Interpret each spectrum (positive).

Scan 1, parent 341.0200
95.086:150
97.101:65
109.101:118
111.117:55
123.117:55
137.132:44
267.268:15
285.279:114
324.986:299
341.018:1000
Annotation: Fragments with one fitting formula: 137.132 C10H17+, 123.117 C9H15+, 111.117 C8H15+, 109.101 C8H13+, 97.101 C7H13+, 95.086 C7H11+. tR 29.1 min.

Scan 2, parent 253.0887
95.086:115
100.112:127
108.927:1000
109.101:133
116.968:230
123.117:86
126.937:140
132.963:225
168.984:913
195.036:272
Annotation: Fragments with one fitting formula: 123.117 C9H15+, 109.101 C8H13+, 95.086 C7H11+. tR 29.9 min.

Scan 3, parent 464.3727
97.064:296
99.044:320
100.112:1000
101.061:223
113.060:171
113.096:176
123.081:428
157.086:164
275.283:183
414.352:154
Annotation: Best ion formula, uncertain: C28H50NO4+. Estimated probability 0.90. tR 29.9 min.
Peak assignments: 97.064 C6H9O+; 99.044 C5H7O2+; 100.112 C6H14N+; 113.060 C6H9O2+; 113.096 C7H13O+; 123.081 C8H11O+; 157.086 C8H13O3+

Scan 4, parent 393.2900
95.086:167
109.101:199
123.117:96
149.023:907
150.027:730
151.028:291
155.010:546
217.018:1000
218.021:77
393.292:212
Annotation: Fragments with one fitting formula: 123.117 C9H15+, 109.101 C8H13+, 95.086 C7H11+. tR 30.0 min.

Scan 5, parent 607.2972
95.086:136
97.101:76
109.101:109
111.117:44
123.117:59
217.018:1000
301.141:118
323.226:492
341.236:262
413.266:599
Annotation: Fragments with one fitting formula: 123.117 C9H15+, 109.101 C8H13+, 97.101 C7H13+, 95.086 C7H11+. tR 30.2 min.

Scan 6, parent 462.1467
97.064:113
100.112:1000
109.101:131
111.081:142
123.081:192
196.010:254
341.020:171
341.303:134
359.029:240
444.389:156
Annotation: Fragments with one fitting formula: 123.081 C8H11O+, 111.081 C7H11O+, 109.101 C8H13+, 100.112 C6H14N+. tR 30.6 min.

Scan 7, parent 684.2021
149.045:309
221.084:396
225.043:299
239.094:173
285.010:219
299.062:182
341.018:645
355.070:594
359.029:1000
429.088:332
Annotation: Reads as siloxane background ion. Estimated probability 0.95. tR 30.7 min.

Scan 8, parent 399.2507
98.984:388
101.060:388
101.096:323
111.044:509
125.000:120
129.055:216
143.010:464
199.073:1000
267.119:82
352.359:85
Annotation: Fragments with one fitting formula: 129.055 C6H9O3+, 111.044 C6H7O2+, 101.096 C6H13O+, 101.060 C5H9O2+. Candidate ion formulas, none certain: C18H40O7P+ 0.34. tR 30.8 min.

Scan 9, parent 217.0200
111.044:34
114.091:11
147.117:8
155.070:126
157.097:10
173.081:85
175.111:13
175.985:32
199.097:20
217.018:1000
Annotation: No confident match or formula. tR 30.9 min.

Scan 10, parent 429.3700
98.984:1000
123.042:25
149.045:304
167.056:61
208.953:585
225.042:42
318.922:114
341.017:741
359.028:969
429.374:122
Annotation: Reads as siloxane background ion. Estimated probability 0.95. tR 30.9 min.

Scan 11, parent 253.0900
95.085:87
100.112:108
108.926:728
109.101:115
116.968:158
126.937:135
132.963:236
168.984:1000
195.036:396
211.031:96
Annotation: Fragments with one fitting formula: 109.101 C8H13+, 95.085 C7H11+. tR 31.0 min.

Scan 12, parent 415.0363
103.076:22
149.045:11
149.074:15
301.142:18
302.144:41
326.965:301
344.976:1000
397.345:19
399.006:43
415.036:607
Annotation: Reads as inorganic or metal-containing ion. Estimated probability 0.80. tR 31.4 min.

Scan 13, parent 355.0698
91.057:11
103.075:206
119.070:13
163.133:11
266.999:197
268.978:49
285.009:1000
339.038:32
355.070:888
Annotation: Reads as siloxane background ion. Estimated probability 0.95. tR 31.6 min.

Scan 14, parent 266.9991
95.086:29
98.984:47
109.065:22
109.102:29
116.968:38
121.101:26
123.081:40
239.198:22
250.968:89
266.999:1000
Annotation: Unassigned. tR 31.7 min.

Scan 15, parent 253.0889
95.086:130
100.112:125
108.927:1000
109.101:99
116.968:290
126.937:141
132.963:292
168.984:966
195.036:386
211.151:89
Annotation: Fragments with one fitting formula: 109.101 C8H13+, 95.086 C7H11+. tR 32.1 min.

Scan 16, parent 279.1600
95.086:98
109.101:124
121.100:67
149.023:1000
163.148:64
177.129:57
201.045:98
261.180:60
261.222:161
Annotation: Ion C16H23O4+, likely [M+H]+ of C16H22O4; structure open. Likely class: Benzene and substituted derivatives. Estimated probability 0.95. tR 32.4 min.
Ranked candidates for C16H22O4 [M+H]+: Dibutyl phthalate, CCCCOC(=O)c1ccccc1C(=O)OCCCC (0.30); Diisobutyl phthalate, CC(C)COC(=O)c1ccccc1C(=O)OCC(C)C (0.07); MEHP, CCCCC(CC)COC(=O)c1ccccc1C(=O)O (0.05); something else (0.58)
Peak assignments: 95.086 C7H11+; 109.101 C8H13+; 121.100 C9H13+; 149.023 C8H5O3+; 163.148 C12H19+

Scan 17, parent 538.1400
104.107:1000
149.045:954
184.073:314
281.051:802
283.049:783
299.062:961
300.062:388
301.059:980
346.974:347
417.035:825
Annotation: Fragments with one fitting formula: 104.107 C5H14NO+. Possible markers: 104.107 (choline). tR 32.9 min.

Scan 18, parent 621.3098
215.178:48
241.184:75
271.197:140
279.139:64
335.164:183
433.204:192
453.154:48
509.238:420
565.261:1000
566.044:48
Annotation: Composition C33H51O7P2+; not identified further. A better scan would help confirm this. tR 33.4 min.

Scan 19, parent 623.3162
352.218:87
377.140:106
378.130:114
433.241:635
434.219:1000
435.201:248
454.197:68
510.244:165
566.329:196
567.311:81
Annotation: Best ion formula, uncertain: C33H51O7P2+. What was isolated is the M+2 isotope of that ion. tR 33.5 min.

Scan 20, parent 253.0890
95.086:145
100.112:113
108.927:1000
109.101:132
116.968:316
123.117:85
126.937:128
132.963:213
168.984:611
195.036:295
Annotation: Fragments with one fitting formula: 123.117 C9H15+, 109.101 C8H13+, 95.086 C7H11+. tR 34.4 min.

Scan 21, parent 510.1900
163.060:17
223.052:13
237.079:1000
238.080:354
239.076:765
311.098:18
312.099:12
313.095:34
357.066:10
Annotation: Candidate ion formulas, none certain: C23H32N3O8S+ 0.21. tR 34.8 min.

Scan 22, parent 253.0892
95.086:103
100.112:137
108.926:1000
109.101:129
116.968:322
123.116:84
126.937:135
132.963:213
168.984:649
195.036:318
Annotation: Fragments with one fitting formula: 123.116 C9H15+, 109.101 C8H13+, 95.086 C7H11+. tR 35.6 min.

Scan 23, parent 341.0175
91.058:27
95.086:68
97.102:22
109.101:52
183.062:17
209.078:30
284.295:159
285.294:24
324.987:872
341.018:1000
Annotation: Fragments with one fitting formula: 109.101 C8H13+, 95.086 C7H11+. tR 35.8 min.

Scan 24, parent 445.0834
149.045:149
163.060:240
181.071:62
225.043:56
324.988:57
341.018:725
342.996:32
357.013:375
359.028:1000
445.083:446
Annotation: Reads as siloxane background ion. Estimated probability 0.95. tR 36.4 min.

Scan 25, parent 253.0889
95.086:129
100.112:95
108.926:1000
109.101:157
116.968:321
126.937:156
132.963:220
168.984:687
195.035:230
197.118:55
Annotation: Fragments with one fitting formula: 109.101 C8H13+, 95.086 C7H11+. tR 36.7 min.

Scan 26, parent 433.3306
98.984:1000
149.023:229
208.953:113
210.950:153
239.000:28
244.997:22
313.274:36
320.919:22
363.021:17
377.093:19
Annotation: Best ion formula, uncertain: C27H45O4+. Much of the strong signal is not assigned to this ion. tR 36.9 min.

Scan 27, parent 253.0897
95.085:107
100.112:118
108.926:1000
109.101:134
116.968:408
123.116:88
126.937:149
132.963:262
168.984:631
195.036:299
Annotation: Fragments with one fitting formula: 123.116 C9H15+, 109.101 C8H13+, 95.085 C7H11+. tR 37.7 min.

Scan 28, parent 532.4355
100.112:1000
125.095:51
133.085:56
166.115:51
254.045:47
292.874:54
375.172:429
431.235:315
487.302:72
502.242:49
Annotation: Best ion formula, uncertain: C33H58NO4+. A better scan would help confirm this. Estimated probability 0.78. tR 37.9 min.
Peak assignments: 100.112 C6H14N+

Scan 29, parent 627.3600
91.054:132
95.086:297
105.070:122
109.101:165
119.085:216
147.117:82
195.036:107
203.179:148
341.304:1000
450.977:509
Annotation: Fragments with one fitting formula: 147.117 C11H15+, 119.085 C9H11+, 109.101 C8H13+, 105.070 C8H9+, 95.086 C7H11+, 91.054 C7H7+. tR 38.0 min.

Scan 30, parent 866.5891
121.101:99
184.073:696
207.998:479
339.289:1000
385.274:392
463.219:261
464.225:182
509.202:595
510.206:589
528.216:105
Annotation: Tentatively the lipid PS 42:5 (C48H84NO10P, [M+H]+). Estimated probability 0.57. tR 38.1 min.
Peak assignments: 121.101 C9H13+; 184.073 C5H15NO4P+; 339.289 C21H39O3+; 385.274 C25H37O3+

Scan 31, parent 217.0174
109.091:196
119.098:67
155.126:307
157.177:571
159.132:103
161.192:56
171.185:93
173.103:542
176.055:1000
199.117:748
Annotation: Not annotated. tR 38.3 min.

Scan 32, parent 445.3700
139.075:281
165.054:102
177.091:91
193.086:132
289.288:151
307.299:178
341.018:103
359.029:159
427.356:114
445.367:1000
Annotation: No confident match or formula. tR 38.3 min.

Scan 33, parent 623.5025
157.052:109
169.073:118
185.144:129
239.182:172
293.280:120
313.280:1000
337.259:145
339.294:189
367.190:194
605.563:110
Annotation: Composition C41H67O4+; not identified further. A better scan would help confirm this. Much of the strong signal is not assigned to this ion. tR 38.7 min.

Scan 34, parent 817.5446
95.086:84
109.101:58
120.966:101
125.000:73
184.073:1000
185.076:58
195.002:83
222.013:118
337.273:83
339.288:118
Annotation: Fragments with one fitting formula: 109.101 C8H13+, 95.086 C7H11+. tR 38.7 min.

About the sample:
Source: Mus musculus
MS platform: LTQ Orbitrap Velos
Study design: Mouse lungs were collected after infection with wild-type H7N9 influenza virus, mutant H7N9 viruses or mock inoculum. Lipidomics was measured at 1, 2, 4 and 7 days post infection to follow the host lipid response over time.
Sample metadata: method: lipidomics LC-MS/MS positive mode, LTQ Orbitrap Velos; material: lung; time: 2 days
Data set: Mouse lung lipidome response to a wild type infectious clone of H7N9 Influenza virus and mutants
